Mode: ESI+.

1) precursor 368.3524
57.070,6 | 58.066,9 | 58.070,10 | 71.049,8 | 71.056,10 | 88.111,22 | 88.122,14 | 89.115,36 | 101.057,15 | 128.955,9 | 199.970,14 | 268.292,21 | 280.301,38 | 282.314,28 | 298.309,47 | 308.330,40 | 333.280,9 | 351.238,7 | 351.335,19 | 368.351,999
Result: Tentative composition C23H46NO2+. Estimated probability 0.86. Retention 4.9 min.
Peak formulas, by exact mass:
  m/z 368.351 C23H46NO2+ (precursor)
  m/z 308.330 C21H42N+ loss of C2H4O2
  m/z 298.309 C19H40NO+ loss of C4H6O
  m/z 282.314 C19H40N+ loss of C4H6O2
  m/z 280.301 C19H38N+ loss of C4H8O2
  m/z 88.111 C5H14N+
  m/z 71.049 C4H7O+
  m/z 58.066 C3H8N+
  m/z 57.070 C4H9+

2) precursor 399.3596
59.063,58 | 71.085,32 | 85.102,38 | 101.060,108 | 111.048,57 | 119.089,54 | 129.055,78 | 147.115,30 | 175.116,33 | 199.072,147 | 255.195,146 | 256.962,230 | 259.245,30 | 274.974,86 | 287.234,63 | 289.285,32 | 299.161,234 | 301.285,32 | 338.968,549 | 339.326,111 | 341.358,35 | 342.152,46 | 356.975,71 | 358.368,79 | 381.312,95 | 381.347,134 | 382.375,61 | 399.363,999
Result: Tentative composition C28H47O+. This scan alone may not settle the call. Retention 5.0 min.

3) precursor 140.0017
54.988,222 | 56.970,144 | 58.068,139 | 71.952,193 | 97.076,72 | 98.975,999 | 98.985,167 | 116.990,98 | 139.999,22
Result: Likely inorganic or metal-containing ion. Estimated probability 0.80. Retention 5.0 min.

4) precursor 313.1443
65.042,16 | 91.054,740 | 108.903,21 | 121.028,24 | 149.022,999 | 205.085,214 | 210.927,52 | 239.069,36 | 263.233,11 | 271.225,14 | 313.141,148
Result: [M+H]+ of C19H20O4; a weak lead is Benzyl butyl phthalate, CCCCOC(=O)c1ccccc1C(=O)OCc1ccccc1 or something close to it. Class: Benzene and substituted derivatives. Estimated probability 0.51. Retention 5.0 min.
Ranked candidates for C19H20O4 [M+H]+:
  Benzyl butyl phthalate, CCCCOC(=O)c1ccccc1C(=O)OCc1ccccc1, p=0.51
  other, p=0.49
Peak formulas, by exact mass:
  m/z 313.141 C19H21O4+ (precursor)
  m/z 205.085 C12H13O3+ loss of C7H8O
  m/z 149.022 C8H5O3+ loss of C11H16O
  m/z 91.054 C7H7+

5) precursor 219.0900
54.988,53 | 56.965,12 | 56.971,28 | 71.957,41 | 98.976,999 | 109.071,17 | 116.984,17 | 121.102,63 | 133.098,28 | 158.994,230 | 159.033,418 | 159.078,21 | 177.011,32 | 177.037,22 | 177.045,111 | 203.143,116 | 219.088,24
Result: Likely metal adduct ion. Estimated probability 0.71. Retention 5.1 min.

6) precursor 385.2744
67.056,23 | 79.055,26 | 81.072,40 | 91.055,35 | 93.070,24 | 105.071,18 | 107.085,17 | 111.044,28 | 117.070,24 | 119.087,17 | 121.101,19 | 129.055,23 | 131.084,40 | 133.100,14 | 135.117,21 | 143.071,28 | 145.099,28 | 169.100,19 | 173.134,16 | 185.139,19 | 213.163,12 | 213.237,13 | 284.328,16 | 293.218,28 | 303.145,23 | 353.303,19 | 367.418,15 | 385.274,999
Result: Tentative composition C25H37O3+. Retention 5.1 min.

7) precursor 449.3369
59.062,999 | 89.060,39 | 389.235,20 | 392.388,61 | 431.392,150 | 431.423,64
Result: Tentative composition C29H46NaO2+. This ion alone may not settle the call. Retention 5.1 min.

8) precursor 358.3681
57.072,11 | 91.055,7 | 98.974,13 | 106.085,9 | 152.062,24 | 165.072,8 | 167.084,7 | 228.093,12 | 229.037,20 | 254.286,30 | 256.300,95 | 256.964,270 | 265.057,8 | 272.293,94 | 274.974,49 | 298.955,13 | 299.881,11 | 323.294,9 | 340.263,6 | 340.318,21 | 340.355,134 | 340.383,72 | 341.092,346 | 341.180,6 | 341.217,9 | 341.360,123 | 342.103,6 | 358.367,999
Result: Tentative composition C22H48NO2+. Retention 5.1 min.

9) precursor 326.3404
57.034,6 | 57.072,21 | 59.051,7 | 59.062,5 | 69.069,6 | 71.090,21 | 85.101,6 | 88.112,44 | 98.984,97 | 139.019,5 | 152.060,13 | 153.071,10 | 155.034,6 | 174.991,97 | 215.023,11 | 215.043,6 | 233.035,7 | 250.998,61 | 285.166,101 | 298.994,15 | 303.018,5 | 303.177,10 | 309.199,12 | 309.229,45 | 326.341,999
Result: Tentative composition C21H44NO+. The call may need more than this one scan. Retention 5.2 min.

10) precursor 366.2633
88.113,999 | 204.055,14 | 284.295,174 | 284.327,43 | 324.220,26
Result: Tentative composition C21H36NO4+. This scan alone may not settle the call. Estimated probability 0.80. Retention 5.3 min.
Peak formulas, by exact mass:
  m/z 88.113 C5H14N+

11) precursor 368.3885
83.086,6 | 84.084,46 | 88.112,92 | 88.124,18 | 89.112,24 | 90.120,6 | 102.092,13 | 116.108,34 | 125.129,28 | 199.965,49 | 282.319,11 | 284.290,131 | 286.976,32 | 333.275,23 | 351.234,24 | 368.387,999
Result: C24H50NO+; most likely C24H49NO as [M+H]+. No structure assigned. Retention 5.3 min.

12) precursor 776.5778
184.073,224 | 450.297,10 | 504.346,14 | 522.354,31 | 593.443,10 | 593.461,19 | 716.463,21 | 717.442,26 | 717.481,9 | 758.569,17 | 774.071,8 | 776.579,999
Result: A weak lead: PC 34:1;O, C42H82NO9P, [M+H]+. Estimated probability 0.60. Retention 5.3 min.
Peak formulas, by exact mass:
  m/z 776.579 C42H83NO9P+ (precursor)
  m/z 758.569 C42H81NO8P+ loss of H2O
  m/z 522.354 C26H53NO7P+
  m/z 504.346 C26H51NO6P+
  m/z 450.297 C22H45NO6P+
  m/z 184.073 C5H15NO4P+

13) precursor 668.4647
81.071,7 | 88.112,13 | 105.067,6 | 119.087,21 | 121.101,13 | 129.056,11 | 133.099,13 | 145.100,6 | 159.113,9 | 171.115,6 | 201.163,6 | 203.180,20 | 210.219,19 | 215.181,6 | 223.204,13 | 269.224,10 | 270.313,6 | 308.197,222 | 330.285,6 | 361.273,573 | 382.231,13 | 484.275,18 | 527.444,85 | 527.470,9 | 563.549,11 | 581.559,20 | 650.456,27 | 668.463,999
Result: A weak lead: PE O-32:5, C37H66NO7P, [M+H]+. Estimated probability 0.61. Retention 5.3 min.
Peak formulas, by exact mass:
  m/z 668.463 C37H67NO7P+ (precursor)
  m/z 650.456 C37H65NO6P+ loss of H2O
  m/z 527.444 C35H59O3+ loss of C2H8NO4P
  m/z 361.273 C23H37O3+
  m/z 308.197 C14H31NO4P+

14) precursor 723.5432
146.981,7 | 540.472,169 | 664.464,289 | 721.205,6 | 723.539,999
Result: A weak lead: SM 34:2;O2, C39H77N2O6P, [M+Na]+. Estimated probability 0.55. Retention 5.3 min.
Peak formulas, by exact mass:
  m/z 723.539 C39H77N2NaO6P+ (precursor)
  m/z 664.464 C36H68NNaO6P+ loss of C3H9N

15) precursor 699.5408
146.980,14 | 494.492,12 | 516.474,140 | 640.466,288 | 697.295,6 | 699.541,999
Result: C37H77N2NaO6P+; most likely C37H77N2O6P as [M+Na]+. No structure assigned. Estimated probability 0.96. Retention 5.4 min.
Peak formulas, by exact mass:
  m/z 699.541 C37H77N2NaO6P+ (precursor)
  m/z 640.466 C34H68NNaO6P+ loss of C3H9N
  m/z 494.492 C32H64NO2+

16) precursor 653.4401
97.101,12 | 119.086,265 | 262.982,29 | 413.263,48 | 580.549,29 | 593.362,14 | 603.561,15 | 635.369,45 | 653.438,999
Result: Tentative composition C40H61O7+. This ion alone may not settle the call. Estimated probability 0.85. Retention 5.4 min.
Peak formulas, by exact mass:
  m/z 653.438 C40H61O7+ (precursor)
  m/z 119.086 C9H11+
  m/z 97.101 C7H13+

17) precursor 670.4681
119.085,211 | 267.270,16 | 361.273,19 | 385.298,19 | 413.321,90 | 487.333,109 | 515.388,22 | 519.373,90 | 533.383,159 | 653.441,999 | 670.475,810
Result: Precursor loses NH3 to 653.441. Retention 5.4 min.

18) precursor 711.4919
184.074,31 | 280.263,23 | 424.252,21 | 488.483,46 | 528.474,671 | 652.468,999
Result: Tentative composition C42H67N2O7+. This ion alone may not settle the call. Estimated probability 0.83. Retention 5.4 min.
Peak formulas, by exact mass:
  m/z 652.468 C41H64O6+•
  m/z 488.483 C33H62NO+

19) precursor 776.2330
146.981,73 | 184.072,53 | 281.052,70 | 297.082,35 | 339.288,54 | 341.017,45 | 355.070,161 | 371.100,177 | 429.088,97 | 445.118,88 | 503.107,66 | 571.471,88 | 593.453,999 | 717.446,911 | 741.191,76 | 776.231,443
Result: Likely siloxane background ion. This scan alone may not settle the call. Estimated probability 0.93. Retention 5.6 min.

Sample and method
Source: Homo sapiens
Method: QTOF positive mode
Time: 24 h
Material: cells
Genotype: GCKR knockdown
Dose: 200 uM
Treatment: oleic acid
Strain: Huh7 Lok cell line
Medium: delipidated serum DMEM
Project: Metabolomics Workbench ST000685 - GNPS - Lipidomics analysis for human liver cell lines
Tags: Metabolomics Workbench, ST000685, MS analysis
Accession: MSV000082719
